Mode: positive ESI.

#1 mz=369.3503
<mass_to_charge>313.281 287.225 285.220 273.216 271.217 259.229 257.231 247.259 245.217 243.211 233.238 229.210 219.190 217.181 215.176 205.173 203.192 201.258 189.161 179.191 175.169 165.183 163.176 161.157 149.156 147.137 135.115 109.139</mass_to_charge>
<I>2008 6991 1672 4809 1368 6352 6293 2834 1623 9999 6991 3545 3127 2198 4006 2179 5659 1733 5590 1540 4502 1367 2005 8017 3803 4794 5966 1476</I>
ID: Best ion formula, uncertain: C27H45+. Possibly formed in the source. Much of the strong signal is not assigned to this ion. Retention 1740 s.

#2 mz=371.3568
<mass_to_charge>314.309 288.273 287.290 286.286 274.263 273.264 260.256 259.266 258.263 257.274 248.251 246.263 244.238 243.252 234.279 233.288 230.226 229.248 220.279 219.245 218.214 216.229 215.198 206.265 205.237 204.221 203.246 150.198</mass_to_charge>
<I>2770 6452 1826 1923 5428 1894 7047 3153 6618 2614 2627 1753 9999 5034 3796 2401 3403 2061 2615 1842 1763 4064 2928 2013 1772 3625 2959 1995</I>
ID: Best ion formula, uncertain: C27H45+. The selected precursor is its M+2 isotope peak. Retention 1741 s.

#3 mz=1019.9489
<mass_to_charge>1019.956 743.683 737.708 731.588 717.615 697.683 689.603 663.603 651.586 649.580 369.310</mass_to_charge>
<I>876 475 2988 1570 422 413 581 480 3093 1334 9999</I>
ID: Best ion formula, uncertain: C72H123O2+. This scan alone may not settle the call. Much of the strong signal is not assigned to this ion. Retention 1744 s.

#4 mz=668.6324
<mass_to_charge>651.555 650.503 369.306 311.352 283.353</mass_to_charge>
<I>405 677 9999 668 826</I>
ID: The ion is C45H82NO2+. This scan alone may not settle the call. Retention 1746 s.

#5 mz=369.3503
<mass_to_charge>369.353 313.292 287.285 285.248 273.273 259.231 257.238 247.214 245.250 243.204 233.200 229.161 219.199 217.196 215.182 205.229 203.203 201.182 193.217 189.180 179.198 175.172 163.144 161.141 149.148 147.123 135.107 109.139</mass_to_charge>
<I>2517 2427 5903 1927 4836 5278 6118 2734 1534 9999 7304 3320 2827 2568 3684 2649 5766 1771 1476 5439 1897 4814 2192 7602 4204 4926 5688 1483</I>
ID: Best ion formula, uncertain: C27H45+. This scan alone may not settle the call. Much of the strong signal is not assigned to this ion. Retention 1749 s.

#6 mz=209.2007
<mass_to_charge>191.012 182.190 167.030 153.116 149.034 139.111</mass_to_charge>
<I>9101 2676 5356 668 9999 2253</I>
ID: The ion is C13H25N2+. This scan alone may not settle the call. Much of the strong signal is not assigned to this ion. Retention 1753 s.

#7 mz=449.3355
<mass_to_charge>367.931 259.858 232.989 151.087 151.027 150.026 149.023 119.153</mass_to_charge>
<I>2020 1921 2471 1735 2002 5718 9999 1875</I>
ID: Best ion formula, uncertain: C26H45N2O4+. This scan alone may not settle the call. Retention 1757 s.

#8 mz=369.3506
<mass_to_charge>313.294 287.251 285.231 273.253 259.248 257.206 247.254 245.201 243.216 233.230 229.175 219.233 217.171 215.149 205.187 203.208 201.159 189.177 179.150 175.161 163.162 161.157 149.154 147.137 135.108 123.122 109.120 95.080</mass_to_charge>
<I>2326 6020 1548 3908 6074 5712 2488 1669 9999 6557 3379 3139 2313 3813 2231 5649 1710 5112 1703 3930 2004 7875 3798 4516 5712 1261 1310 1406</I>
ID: Best ion formula, uncertain: C27H45+. This scan alone may not settle the call. Much of the strong signal is not assigned to this ion. Retention 1761 s.

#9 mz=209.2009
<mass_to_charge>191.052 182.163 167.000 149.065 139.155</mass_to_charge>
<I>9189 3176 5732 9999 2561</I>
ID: The ion is C13H25N2+. This scan alone may not settle the call. Much of the strong signal is not assigned to this ion. Retention 1764 s.

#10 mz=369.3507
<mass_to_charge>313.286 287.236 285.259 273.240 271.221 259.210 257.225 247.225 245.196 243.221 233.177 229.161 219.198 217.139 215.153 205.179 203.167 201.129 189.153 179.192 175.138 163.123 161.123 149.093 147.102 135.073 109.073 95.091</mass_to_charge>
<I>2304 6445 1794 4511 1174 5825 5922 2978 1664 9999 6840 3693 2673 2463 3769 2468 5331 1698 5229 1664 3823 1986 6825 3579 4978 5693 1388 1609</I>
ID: Best ion formula, uncertain: C27H45+. This scan alone may not settle the call. Much of the strong signal is not assigned to this ion. Retention 1773 s.

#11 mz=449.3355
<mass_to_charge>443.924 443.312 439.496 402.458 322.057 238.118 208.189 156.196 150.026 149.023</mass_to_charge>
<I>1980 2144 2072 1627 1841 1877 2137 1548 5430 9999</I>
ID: Best ion formula, uncertain: C26H45N2O4+. This scan alone may not settle the call. Retention 1781 s.

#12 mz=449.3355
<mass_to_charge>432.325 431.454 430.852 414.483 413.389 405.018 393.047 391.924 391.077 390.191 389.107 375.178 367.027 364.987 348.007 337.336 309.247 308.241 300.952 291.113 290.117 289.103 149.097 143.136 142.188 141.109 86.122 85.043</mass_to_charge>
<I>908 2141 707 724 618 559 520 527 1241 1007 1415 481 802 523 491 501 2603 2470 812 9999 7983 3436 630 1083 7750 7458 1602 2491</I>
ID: Best ion formula, uncertain: C26H45N2O4+. This scan alone may not settle the call. Much of the strong signal is not assigned to this ion. Retention 1781 s.

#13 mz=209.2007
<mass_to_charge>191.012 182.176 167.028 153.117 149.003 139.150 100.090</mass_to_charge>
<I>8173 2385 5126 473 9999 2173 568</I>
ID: The ion is C13H25N2+. This scan alone may not settle the call. Much of the strong signal is not assigned to this ion. Retention 1782 s.

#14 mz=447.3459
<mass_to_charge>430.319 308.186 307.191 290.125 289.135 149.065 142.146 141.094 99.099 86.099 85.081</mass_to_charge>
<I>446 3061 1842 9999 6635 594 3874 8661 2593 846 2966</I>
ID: Best ion formula, uncertain: C28H47O4+. This scan alone may not settle the call. Much of the strong signal is not assigned to this ion. Retention 1787 s.

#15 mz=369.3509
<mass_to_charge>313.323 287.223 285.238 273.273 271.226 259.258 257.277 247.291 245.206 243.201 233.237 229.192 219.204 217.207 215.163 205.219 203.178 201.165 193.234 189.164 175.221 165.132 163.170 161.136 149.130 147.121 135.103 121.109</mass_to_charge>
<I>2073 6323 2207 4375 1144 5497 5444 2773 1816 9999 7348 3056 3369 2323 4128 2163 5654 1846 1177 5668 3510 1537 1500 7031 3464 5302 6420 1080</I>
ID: Best ion formula, uncertain: C27H45+. This scan alone may not settle the call. Much of the strong signal is not assigned to this ion. Retention 1789 s.

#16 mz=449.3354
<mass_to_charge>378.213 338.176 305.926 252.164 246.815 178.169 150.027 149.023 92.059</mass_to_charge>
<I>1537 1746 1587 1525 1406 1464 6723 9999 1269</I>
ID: Best ion formula, uncertain: C26H45N2O4+. This scan alone may not settle the call. Retention 1794 s.

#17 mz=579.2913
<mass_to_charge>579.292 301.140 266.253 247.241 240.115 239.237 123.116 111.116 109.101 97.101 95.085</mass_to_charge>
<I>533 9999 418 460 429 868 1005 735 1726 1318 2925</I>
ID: Best ion formula, uncertain: C32H44NaO8+. Confidence 0.59. Retention 1801 s.
Peaks: 95.085: C7H11+; 97.101: C7H13+; 109.101: C8H13+; 111.116: C8H15+; 123.116: C9H15+; 239.237: C16H31O+; 247.241: C18H31+; 301.140: C16H22NaO4+; 579.292: C32H44NaO8+ (precursor)

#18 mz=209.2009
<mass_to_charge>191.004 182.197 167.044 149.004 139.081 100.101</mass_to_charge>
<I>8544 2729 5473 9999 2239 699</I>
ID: The ion is C13H25N2+. This scan alone may not settle the call. Much of the strong signal is not assigned to this ion. Retention 1807 s.

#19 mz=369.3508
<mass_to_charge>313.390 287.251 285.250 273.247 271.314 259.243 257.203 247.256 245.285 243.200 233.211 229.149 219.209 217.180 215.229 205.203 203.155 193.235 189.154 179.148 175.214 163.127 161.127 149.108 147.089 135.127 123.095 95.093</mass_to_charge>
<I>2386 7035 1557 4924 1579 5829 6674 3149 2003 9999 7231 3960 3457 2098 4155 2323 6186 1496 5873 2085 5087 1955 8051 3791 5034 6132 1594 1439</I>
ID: The ion is C27H45+. This scan alone may not settle the call. Much of the strong signal is not assigned to this ion. Retention 1808 s.

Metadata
Sample origin: Homo sapiens
Sample metadata: method: LC-MS positive mode, Orbitrap Velos, CSH column; extract: modified Folch chloroform/methanol; material: plasma
Data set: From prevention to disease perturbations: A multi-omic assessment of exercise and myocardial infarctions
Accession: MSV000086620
